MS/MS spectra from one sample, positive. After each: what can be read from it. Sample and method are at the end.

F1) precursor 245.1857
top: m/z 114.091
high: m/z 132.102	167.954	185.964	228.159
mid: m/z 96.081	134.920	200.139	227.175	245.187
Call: Small ions: 96.081 C6H10N+. RT 1.0 min.

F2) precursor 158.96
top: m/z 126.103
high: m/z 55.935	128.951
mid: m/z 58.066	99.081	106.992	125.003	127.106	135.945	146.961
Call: Likely inorganic or metal-containing ion. RT 1.0 min.

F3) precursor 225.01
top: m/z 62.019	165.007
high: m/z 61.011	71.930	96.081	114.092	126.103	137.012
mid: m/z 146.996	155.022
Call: No annotation. RT 1.1 min.

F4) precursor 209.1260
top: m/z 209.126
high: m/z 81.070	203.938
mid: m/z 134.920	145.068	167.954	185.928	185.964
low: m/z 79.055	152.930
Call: Small ions: 81.070 C6H9+. RT 1.1 min.

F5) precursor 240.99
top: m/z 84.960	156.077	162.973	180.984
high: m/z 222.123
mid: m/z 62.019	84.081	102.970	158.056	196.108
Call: Likely inorganic or metal-containing ion. RT 1.1 min.

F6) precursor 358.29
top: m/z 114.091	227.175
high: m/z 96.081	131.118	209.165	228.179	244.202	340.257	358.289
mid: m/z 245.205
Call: Likely formula C18H36N4O3 ([M+H]+, ion C18H37N4O3+). What was isolated is the M+1 isotope of that ion. RT 1.1 min.

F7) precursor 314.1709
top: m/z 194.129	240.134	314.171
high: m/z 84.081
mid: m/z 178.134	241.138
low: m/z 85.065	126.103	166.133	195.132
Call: Small ions: 84.081 C5H10N+. RT 1.1 min.

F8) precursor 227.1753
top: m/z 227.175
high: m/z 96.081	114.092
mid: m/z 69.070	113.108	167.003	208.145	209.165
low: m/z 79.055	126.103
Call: The ion at 114.092 would be the monomer if this is a proton-bound dimer. Small ions: 113.108 C6H13N2+, 96.081 C6H10N+, 79.055 C6H7+, 69.070 C5H9+. RT 1.1 min.

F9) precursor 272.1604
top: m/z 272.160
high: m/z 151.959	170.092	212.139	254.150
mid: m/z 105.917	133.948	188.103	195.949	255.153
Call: Unknown. RT 1.1 min.

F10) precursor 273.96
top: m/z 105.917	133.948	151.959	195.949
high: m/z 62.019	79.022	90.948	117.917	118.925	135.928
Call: Likely inorganic or metal-containing ion. RT 1.1 min.

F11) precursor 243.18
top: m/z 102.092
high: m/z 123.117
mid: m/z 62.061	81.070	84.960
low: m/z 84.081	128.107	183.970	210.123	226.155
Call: Small ions: 102.092 C5H12NO+, 81.070 C6H9+, 62.061 C2H8NO+. RT 1.2 min.

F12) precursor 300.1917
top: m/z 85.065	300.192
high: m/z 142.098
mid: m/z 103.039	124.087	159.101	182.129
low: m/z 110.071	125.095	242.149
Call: Small ions: 142.098 C6H12N3O+, 124.087 C6H10N3+, 103.039 C4H7O3+, 85.065 C5H9O+. RT 1.2 min.

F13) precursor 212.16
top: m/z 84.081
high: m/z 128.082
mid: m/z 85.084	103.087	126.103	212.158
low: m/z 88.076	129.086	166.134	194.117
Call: Best ion formula, uncertain: C10H19N4O+. What was isolated is the M+1 isotope of that ion. RT 1.2 min.

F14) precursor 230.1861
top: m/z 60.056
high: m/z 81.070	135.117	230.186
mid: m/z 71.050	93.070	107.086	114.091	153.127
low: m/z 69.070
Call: Small ions: 107.086 C8H11+, 81.070 C6H9+, 71.050 C4H7O+. RT 1.2 min.

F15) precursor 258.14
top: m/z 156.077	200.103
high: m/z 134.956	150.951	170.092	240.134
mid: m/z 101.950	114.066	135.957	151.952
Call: No annotation. RT 1.2 min.

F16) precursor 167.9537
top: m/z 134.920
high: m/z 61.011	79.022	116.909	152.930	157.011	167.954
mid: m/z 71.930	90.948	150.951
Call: Reads as iron adduct ion (FeC2H8O3S+). RT 1.2 min.

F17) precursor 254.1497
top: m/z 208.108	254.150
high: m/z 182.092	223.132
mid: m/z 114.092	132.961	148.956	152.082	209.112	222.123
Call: No annotation. RT 1.2 min.

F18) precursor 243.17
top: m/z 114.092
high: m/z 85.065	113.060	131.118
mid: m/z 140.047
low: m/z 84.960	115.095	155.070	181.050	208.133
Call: Small ions: 114.092 C6H12NO+, 113.060 C6H9O2+, 85.065 C5H9O+. RT 1.2 min.

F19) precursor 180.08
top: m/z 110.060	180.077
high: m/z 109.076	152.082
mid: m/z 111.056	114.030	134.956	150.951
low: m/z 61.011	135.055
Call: Unknown. RT 1.2 min.

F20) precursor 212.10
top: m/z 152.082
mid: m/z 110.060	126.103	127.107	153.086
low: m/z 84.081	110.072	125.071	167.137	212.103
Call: Best ion formula, uncertain: C11H15O4+. What was isolated is the M+1 isotope of that ion. RT 1.2 min.

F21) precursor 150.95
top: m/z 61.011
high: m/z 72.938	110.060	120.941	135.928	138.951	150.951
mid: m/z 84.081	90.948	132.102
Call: Likely inorganic or metal-containing ion. RT 1.3 min.

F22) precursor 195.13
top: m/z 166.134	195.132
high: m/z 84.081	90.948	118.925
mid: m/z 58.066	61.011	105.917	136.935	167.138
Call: Small ions: 58.066 C3H8N+. RT 1.3 min.

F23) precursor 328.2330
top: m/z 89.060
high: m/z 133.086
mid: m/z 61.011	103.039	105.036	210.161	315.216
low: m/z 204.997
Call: Small ions: 103.039 C4H7O3+, 89.060 C4H9O2+. RT 1.3 min.

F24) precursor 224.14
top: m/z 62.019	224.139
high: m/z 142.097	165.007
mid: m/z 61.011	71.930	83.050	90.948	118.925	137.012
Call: Small ions: 142.097 C6H12N3O+, 83.050 C5H7O+. RT 1.3 min.

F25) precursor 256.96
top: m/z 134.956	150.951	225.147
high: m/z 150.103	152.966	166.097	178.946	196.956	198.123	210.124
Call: Likely inorganic or metal-containing ion. A better scan would help confirm this. RT 1.3 min.

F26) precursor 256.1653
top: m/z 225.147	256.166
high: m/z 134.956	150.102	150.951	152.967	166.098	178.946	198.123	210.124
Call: Small ions: 150.102 C8H12N3+. RT 1.3 min.

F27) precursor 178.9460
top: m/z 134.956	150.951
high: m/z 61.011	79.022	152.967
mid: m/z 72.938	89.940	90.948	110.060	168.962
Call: Likely inorganic or metal-containing ion. RT 1.3 min.

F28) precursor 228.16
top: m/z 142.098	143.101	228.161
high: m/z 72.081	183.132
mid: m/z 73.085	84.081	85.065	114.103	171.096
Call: Small ions: 85.065 C5H9O+, 84.081 C5H10N+, 72.081 C4H10N+. RT 1.3 min.

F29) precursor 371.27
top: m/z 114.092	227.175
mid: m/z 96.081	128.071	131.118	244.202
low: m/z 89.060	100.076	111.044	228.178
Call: Small ions: 96.081 C6H10N+. RT 1.3 min.

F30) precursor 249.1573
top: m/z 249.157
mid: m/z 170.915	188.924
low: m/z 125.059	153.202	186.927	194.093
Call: Likely inorganic or metal-containing ion. RT 1.3 min.

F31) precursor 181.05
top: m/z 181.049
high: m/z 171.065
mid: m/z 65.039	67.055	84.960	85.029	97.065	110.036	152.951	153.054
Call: Small ions: 85.029 C4H5O2+, 67.055 C5H7+, 65.039 C5H5+. RT 1.4 min.

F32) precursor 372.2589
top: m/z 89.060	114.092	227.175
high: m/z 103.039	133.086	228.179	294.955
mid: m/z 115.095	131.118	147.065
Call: Small ions: 114.092 C6H12NO+, 103.039 C4H7O3+, 89.060 C4H9O2+. RT 1.4 min.

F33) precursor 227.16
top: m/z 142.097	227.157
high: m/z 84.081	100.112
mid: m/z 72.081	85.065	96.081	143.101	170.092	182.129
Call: Small ions: 142.097 C6H12N3O+, 84.081 C5H10N+, 72.081 C4H10N+. RT 1.4 min.

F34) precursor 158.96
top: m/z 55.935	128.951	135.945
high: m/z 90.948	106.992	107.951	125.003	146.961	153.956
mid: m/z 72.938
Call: Likely inorganic or metal-containing ion. RT 1.4 min.

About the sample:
Sample origin: Euphorbiaceae
Instrument: Q-Exactive Plus
Preparation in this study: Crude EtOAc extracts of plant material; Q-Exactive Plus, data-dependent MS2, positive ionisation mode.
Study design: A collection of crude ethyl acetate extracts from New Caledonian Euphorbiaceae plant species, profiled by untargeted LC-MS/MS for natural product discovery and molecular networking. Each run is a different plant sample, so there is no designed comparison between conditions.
Material: plant crude extract
Extract: ethyl acetate
Method: Q-Exactive Plus, ddMS2, positive mode
Setting: New Caledonia
Project: New Caledonian Euphorbiaceae part1
